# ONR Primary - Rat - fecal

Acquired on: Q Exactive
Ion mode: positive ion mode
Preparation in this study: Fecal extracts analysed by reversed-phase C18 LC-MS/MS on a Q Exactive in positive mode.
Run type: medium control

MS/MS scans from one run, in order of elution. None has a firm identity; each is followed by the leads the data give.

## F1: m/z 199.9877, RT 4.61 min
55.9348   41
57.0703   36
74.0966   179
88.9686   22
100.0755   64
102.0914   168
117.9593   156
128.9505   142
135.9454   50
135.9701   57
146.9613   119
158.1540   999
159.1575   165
Likely inorganic or metal-containing ion.

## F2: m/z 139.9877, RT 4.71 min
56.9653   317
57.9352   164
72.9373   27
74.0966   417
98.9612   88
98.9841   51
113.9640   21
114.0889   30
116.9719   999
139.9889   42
Likely inorganic or metal-containing ion.

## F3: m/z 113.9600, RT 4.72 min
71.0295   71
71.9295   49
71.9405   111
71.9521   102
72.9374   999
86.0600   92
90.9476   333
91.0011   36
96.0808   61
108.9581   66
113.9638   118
Likely inorganic or metal-containing ion.

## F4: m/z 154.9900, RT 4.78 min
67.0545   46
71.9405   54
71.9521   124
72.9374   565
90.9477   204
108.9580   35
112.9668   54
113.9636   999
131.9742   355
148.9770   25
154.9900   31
Likely inorganic or metal-containing ion.

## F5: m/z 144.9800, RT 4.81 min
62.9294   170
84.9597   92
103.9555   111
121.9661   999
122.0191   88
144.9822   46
Likely inorganic or metal-containing ion.

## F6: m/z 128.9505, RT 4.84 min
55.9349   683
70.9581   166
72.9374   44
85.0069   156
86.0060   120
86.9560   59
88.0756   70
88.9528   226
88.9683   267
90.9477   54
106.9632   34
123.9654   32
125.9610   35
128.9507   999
Likely inorganic or metal-containing ion.

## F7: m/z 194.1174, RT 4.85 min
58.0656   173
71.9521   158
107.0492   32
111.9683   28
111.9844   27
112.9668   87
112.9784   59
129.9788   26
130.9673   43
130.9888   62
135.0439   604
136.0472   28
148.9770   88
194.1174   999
C11H16NO2+; most likely C11H16NO2 as [M]+. No structure assigned.
Fragment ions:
  m/z 194.1174 C11H16NO2+ (precursor)
  m/z 135.0439 C8H7O2+ (C3H9N lost)
  m/z 107.0492 C7H7O+ (C4H9NO lost)
  m/z 58.0656 C3H8N+
Structure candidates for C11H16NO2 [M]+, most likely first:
  (4-carboxyphenyl)methyl-trimethylazanium, C[N+](C)(C)Cc1ccc(C(=O)O)cc1 48%
  (3-carboxyphenyl)methyl-trimethylazanium, C[N+](C)(C)Cc1cccc(C(=O)O)c1 3%
  other 49%

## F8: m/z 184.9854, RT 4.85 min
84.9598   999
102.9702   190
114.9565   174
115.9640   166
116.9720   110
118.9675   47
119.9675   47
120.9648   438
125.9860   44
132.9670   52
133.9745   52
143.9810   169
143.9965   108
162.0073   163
Likely inorganic or metal-containing ion.

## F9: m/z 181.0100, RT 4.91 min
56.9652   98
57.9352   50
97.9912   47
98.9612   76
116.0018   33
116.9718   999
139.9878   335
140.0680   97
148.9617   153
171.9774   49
Likely inorganic or metal-containing ion.

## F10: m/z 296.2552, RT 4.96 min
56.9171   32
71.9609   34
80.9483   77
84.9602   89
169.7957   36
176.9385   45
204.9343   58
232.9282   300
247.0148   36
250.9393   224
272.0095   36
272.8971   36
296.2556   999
Likely inorganic or metal-containing ion.

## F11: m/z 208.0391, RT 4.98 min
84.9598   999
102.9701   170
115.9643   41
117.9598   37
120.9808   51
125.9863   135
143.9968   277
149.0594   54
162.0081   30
Probably not a sample metabolite as such: calcium adduct ion, CaC7H10N3O2+.

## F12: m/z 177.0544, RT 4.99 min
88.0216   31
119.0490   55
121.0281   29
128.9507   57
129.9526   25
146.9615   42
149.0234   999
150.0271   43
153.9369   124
[M+H-H2O]+ of C10H10O4, probably Monoethyl phthalate, CCOC(=O)c1ccccc1C(=O)O.
Fragment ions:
  m/z 149.0234 C8H5O3+ (C2H4 lost)
  m/z 119.0490 C8H7O+ (C2H2O2 lost)
Structure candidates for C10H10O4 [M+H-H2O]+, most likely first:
  Monoethyl phthalate, CCOC(=O)c1ccccc1C(=O)O 74%
  other 26%

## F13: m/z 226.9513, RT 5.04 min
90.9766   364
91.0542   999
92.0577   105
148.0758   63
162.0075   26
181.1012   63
Probably not a sample metabolite as such: salt cluster ion, C3HO4F3Na3+. A better scan would help confirm this.

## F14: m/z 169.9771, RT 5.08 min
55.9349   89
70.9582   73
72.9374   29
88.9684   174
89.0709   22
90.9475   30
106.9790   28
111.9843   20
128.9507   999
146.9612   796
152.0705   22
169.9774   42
Likely inorganic or metal-containing ion.

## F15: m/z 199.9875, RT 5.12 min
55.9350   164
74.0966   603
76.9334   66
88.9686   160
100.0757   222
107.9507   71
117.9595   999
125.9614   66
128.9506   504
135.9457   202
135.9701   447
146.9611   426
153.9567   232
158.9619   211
Likely inorganic or metal-containing ion.

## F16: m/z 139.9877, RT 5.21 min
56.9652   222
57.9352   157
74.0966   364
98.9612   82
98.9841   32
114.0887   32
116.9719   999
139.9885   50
Likely inorganic or metal-containing ion.

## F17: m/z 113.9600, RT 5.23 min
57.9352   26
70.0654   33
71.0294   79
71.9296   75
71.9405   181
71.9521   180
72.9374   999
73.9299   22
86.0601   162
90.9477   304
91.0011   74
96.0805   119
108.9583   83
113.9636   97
Likely inorganic or metal-containing ion.

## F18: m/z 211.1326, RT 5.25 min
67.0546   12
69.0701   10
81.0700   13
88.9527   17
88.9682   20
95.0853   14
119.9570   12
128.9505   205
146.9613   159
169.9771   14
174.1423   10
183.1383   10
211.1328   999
Tentative composition C12H19O3+.

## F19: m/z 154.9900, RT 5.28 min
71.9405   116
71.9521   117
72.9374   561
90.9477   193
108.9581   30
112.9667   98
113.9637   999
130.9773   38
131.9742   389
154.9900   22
Likely inorganic or metal-containing ion.

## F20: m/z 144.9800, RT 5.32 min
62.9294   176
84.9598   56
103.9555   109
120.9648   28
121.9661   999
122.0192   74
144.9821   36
Likely inorganic or metal-containing ion.

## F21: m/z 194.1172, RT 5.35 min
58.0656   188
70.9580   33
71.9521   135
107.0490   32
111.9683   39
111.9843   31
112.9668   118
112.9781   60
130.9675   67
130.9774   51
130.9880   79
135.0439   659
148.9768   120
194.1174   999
C11H16NO2+; most likely C11H16NO2 as [M]+. No structure assigned.
Fragment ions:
  m/z 194.1174 C11H16NO2+ (precursor)
  m/z 135.0439 C8H7O2+ (C3H9N lost)
  m/z 107.0490 C7H7O+ (C4H9NO lost)
  m/z 58.0656 C3H8N+
Structure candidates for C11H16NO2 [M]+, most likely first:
  (4-carboxyphenyl)methyl-trimethylazanium, C[N+](C)(C)Cc1ccc(C(=O)O)cc1 53%
  other 47%

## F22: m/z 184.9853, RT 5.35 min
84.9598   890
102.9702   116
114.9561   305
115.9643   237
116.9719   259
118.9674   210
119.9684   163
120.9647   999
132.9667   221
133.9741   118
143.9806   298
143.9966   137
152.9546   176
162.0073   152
Likely inorganic or metal-containing ion.

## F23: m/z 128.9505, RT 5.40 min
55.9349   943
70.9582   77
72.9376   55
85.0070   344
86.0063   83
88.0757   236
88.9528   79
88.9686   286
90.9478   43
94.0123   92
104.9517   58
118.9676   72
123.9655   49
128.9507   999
Likely inorganic or metal-containing ion.

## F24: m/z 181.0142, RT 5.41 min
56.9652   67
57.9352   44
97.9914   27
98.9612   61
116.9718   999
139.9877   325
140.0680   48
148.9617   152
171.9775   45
Likely inorganic or metal-containing ion.

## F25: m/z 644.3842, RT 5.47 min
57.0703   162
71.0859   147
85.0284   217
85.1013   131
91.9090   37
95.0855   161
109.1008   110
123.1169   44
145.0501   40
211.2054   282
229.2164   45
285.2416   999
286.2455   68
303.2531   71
Tentative composition C29H58NO14+.
Fragment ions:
  m/z 303.2531 C17H35O4+
  m/z 285.2416 C17H33O3+
  m/z 229.2164 C14H29O2+
  m/z 211.2054 C14H27O+
  m/z 145.0501 C6H9O4+
  m/z 123.1169 C9H15+
  m/z 109.1008 C8H13+
  m/z 95.0855 C7H11+
  m/z 85.1013 C6H13+
  m/z 85.0284 C4H5O2+
  m/z 71.0859 C5H11+
  m/z 57.0703 C4H9+

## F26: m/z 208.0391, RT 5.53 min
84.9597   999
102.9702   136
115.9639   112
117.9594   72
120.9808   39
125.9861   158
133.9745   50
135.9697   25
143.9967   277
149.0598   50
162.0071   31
Probably not a sample metabolite as such: calcium adduct ion, CaC7H10N3O2+.

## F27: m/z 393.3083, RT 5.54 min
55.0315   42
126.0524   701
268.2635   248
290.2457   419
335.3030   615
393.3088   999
Likely Myristamidopropyl betaine, CCCCCCCCCCCCCC(=O)NCCC[N+](C)(C)CC(=O)[O-] or a close isomer (C21H42N2O3, [M+Na]+).
Fragment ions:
  m/z 393.3088 C21H42N2NaO3+ (precursor)
  m/z 335.3030 C19H40N2NaO+ (C2H2O2 lost)
  m/z 290.2457 C17H33NNaO+
  m/z 268.2635 C17H34NO+
  m/z 126.0524 C4H9NNaO2+
Structure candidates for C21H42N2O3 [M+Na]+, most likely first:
  Myristamidopropyl betaine, CCCCCCCCCCCCCC(=O)NCCC[N+](C)(C)CC(=O)[O-] 74%
  other 26%

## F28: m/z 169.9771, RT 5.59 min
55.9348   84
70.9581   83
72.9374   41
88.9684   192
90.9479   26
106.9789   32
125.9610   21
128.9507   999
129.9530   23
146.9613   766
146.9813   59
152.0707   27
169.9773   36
Likely inorganic or metal-containing ion.

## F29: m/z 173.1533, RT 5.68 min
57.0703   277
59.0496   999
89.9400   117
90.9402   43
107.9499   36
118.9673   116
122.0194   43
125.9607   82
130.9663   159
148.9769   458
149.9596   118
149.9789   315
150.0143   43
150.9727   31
C10H21O2+; most likely C10H20O2 as [M+H]+. No structure assigned. Much of the strong signal is not assigned to this ion.
